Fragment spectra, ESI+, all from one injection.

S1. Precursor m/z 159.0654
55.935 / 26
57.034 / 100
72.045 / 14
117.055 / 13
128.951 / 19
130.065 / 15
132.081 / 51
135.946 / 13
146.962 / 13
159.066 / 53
Ion formula probably C7H11O4+. Retention time: 172 s.

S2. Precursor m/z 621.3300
70.066 / 47 "C4H8N+"
72.081 / 35 "C4H10N+"
84.045 / 11 "C4H6NO+"
84.081 / 12 "C5H10N+"
86.097 / 100 "C5H12N+"
110.072 / 11 "C5H8N3+"
120.081 / 34 "C8H10N+"
129.102 / 14
199.180 / 11 "C11H23N2O+"
233.166 / 13 "C14H21N2O+"
Ion formula probably C26H49N6O9S+. This scan alone may not settle the call. Retention time: 173 s.

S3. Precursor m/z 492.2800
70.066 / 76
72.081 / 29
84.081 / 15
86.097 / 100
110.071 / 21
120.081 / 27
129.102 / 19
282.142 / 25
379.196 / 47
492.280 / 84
By mass alone: 120.081 C8H10N+, 110.071 C5H8N3+, 86.097 C5H12N+, 84.081 C5H10N+, 72.081 C4H10N+, 70.066 C4H8N+. Retention time: 174 s.

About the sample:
Species: Mus musculus
Instrument: Q Exactive
Material: duodenum
Extract: methanol-water (1:1)
Method: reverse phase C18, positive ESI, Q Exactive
Title: ABX 3D Mouse Plates 1-16
